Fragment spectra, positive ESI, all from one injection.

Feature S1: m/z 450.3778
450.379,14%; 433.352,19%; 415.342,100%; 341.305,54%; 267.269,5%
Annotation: Fragment formulas: 433.352 C24H49O6+, 415.342 C24H47O5+, 341.305 C21H41O3+. Tentatively 3-(2,3-Dihydroxypropoxy)-2-hydroxypropyl stearate, CCCCCCCCCCCCCCCCCC(=O)OCC(O)COCC(O)CO or a related isomer (C24H48O6, [M+NH4]+). Class: Glycerolipids. (p = 0.65). Eluted at 3.4 min.
Chance of each structure for C24H48O6 [M+NH4]+: 3-(2,3-Dihydroxypropoxy)-2-hydroxypropyl stearate, CCCCCCCCCCCCCCCCCC(=O)OCC(O)COCC(O)CO 65%; CC(C)CCCCCCCCCCCCCCC(=O)OCC(O)COCC(O)CO 9%; CCCCCCCCCCCCCCCCCC(=O)OC(CO)COCC(O)CO 4%; [2-(2,3-dihydroxypropoxy)-3-hydroxypropyl] octadecanoate, CCCCCCCCCCCCCCCCCC(=O)OCC(CO)OCC(O)CO 4%; not listed 18%

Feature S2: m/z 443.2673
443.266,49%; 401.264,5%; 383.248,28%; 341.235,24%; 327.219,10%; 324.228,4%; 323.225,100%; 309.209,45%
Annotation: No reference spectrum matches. Candidate ion formulas, none certain: C29H35N2O2+, score 0.40; C21H39N4O4S+, score 0.17. Neutral losses: C2H4O2 to 383.248. Eluted at 3.3 min.

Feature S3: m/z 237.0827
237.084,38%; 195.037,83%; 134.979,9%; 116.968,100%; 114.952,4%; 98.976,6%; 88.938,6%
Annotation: Probably not a sample metabolite as such: calcium adduct ion, CaC8H21O3S+. (p = 0.93). Eluted at 3.4 min.

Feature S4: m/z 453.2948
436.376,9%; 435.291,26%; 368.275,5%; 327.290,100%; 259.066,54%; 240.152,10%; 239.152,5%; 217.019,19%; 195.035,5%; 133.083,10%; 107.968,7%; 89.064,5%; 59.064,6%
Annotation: Likely formula C22H45O7P ([M+H]+, ion C22H46O7P+). A better scan would help confirm this. (p = 0.73). Eluted at 3.4 min.
Chance of each structure for C22H45O7P [M+H]+: CCCCCCCCCCCCCCCCC(=O)OCC(O)COP(=O)(OC)OC (in silico) 11%; not listed 89%

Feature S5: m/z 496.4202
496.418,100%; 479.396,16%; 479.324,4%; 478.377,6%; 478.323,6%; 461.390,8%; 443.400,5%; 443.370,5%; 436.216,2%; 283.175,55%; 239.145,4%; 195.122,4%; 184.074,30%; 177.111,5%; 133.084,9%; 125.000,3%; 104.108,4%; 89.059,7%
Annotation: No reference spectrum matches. No confident formula. Neutral losses: NH3 to 479.396. By mass alone: 104.108 C5H14NO+, 89.059 C4H9O2+. Eluted at 3.2 min.

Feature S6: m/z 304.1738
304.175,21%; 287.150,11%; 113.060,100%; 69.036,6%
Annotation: Peaks explained: 287.150 C14H23O6+, 113.060 C6H9O2+. Likely C=C(C)C(=O)OCCOCCOCCOC(=O)C(=C)C (C14H22O6, [M+NH4]+). Class: Carboxylic acids and derivatives. (p = 0.79). Eluted at 3.5 min.
Chance of each structure for C14H22O6 [M+NH4]+: C=C(C)C(=O)OCCOCCOCCOC(=O)C(=C)C 79%; not listed 21%

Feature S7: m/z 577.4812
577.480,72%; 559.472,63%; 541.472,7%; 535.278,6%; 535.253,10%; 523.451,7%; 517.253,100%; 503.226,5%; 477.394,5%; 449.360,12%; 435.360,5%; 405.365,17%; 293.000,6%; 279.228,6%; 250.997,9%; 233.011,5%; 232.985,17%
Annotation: Best ion formula, uncertain: C36H65O5+. A better scan would help confirm this. Eluted at 3.3 min.

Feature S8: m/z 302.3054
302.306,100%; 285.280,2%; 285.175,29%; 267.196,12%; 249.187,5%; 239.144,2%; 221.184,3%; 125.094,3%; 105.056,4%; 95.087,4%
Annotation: The ion is C18H40NO2+. A better scan would help confirm this. Eluted at 3.3 min.

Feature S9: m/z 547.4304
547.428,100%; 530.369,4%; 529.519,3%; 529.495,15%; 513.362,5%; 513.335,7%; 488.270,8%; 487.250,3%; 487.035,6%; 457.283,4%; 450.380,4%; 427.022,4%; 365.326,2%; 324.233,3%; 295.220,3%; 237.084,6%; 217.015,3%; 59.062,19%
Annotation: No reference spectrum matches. No confident formula. By mass alone: 59.062 C2H7N2+. Eluted at 3.7 min.

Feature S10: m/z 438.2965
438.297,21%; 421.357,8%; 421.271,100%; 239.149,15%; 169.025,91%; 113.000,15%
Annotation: Best ion formula, uncertain: C21H45NO6P+. This spectrum alone may not be enough to confirm it. (p = 0.58). Eluted at 3.4 min.

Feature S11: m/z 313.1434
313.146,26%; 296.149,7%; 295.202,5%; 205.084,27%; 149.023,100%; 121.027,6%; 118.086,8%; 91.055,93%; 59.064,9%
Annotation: Likely Benzyl butyl phthalate, CCCCOC(=O)c1ccccc1C(=O)OCc1ccccc1 or a close isomer (C19H20O4, [M+H]+). Class: Benzene and substituted derivatives. A better scan would help confirm this. (p = 0.77). Eluted at 3.4 min.
Chance of each structure for C19H20O4 [M+H]+: Benzyl butyl phthalate, CCCCOC(=O)c1ccccc1C(=O)OCc1ccccc1 77%; not listed 23%

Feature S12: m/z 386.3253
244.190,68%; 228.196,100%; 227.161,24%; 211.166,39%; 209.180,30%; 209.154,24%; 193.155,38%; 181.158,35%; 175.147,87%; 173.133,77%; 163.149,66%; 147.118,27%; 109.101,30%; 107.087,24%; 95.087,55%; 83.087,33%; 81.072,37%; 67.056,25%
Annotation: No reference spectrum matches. No confident formula. By mass alone: 173.133 C13H17+, 163.149 C12H19+, 95.087 C7H11+. Eluted at 3.4 min.

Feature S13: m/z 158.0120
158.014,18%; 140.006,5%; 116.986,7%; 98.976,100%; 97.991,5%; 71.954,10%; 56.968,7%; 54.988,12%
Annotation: Likely inorganic or metal-containing ion. (p = 0.80). Eluted at 3.6 min.

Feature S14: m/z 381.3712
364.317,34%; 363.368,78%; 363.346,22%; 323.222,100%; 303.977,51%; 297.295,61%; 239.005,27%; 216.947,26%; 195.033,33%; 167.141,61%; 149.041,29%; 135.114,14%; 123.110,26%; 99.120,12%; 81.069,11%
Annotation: Best ion formula, uncertain: C25H49O2+. A better scan would help confirm this. Eluted at 3.3 min.

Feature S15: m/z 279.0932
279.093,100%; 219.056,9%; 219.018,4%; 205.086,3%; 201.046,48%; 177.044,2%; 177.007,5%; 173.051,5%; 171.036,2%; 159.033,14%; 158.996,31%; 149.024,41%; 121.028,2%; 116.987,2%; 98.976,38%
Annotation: [M+H]+ of C18H15OP: Triphenylphosphine oxide, O=P(c1ccccc1)(c1ccccc1)c1ccccc1, or an isomer much like it. Eluted at 3.6 min.

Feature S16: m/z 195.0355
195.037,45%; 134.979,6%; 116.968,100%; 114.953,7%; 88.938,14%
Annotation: Likely inorganic or metal-containing ion. (p = 0.80). Eluted at 3.6 min.

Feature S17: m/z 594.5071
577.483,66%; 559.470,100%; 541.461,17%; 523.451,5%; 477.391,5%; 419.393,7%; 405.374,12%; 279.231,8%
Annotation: Fragment formulas: 577.483 C36H65O5+, 559.470 C36H63O4+, 541.461 C36H61O3+. Likely formula C36H64O5 ([M+NH4]+, ion C36H68NO5+). (p = 0.86). Eluted at 3.4 min.

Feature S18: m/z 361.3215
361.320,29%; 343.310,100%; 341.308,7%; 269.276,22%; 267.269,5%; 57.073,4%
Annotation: Best ion formula, uncertain: C21H43O4+. The selected precursor is its M+2 isotope peak. Eluted at 3.7 min.

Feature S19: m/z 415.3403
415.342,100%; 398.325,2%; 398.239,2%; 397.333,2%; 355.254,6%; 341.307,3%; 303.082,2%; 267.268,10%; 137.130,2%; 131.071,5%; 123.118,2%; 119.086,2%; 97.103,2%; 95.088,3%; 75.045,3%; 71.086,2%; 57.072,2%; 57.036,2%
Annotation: Assigned ions: 267.268 C18H35O+, 131.071 C6H11O3+, 75.045 C3H7O2+. Best ion formula, uncertain: C24H47O5+. (p = 0.55). Eluted at 3.5 min.

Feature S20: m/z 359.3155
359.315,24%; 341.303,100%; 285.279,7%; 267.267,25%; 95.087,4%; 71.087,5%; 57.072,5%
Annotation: Fragments: 285.279 C18H37O2+, 267.267 C18H35O+, 95.087 C7H11+, 71.087 C5H11+. Likely the lipid MG 18:0 (C21H42O4, [M+H]+). Eluted at 3.6 min.

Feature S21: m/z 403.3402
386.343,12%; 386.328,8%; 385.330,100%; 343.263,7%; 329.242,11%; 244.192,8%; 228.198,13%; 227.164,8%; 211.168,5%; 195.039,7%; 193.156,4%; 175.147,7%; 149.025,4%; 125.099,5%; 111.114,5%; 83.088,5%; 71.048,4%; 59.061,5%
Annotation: Best ion formula, uncertain: C23H47O5+. (p = 0.56). Eluted at 3.6 min.

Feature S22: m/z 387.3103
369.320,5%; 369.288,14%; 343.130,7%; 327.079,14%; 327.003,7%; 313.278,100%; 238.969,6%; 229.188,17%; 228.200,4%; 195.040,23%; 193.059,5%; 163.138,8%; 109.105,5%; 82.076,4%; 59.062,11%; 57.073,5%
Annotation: Best ion formula, uncertain: C22H43O5+. A better scan would help confirm this. Eluted at 3.5 min.

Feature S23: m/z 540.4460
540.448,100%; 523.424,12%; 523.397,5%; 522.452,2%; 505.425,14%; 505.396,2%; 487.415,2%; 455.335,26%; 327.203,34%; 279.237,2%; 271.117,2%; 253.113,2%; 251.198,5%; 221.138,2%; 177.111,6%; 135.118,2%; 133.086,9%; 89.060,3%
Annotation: Likely formula C28H58O8 ([M+NH4]+, ion C28H62NO8+). A better scan would help confirm this. (p = 0.70). Eluted at 3.5 min.
Chance of each structure for C28H58O8 [M+NH4]+: CCCCCCCCCCCCCCOCCOCCOCCOCCOCCOCCOCCO 25%; not listed 75%

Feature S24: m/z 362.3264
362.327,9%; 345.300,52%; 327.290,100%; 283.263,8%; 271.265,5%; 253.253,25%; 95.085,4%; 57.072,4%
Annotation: Peaks explained: 345.300 C20H41O4+, 327.290 C20H39O3+, 283.263 C18H35O2+, 253.253 C17H33O+. Likely the lipid MG 17:0 (C20H40O4, [M+NH4]+). (p = 0.83). Eluted at 3.2 min.

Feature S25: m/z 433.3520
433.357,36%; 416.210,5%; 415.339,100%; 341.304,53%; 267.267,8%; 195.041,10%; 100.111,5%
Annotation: The ion is C24H49O6+. This ion alone may not settle the call. Eluted at 3.4 min.

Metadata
Sample origin: Homo sapiens
Study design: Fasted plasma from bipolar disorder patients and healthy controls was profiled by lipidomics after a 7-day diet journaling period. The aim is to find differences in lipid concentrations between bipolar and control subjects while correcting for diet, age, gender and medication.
Material: fasted plasma
Method: positive mode QTOF
Clinical group: healthy control
Study: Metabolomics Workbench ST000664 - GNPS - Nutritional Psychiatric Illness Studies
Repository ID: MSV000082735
